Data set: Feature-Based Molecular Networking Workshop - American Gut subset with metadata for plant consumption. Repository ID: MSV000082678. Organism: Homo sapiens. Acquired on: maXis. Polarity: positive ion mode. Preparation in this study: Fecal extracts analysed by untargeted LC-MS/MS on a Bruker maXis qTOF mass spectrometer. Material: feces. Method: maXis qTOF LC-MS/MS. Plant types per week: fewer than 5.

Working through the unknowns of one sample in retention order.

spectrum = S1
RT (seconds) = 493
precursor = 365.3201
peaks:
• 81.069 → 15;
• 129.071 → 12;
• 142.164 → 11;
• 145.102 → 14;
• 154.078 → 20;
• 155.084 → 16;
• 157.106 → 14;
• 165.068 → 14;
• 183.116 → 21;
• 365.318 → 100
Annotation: Tentative composition C27H41+. This scan alone may not settle the call.

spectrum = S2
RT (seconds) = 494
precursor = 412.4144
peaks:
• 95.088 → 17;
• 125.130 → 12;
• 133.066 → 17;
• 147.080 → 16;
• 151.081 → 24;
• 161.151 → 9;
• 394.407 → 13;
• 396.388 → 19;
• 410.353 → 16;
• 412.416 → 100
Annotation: Tentative composition C26H54NO2+.

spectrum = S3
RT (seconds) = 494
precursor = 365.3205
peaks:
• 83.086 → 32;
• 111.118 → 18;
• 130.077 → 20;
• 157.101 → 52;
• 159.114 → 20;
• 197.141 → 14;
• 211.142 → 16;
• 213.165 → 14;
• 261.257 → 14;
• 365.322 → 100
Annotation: Tentative composition C27H41+. This scan alone may not settle the call.
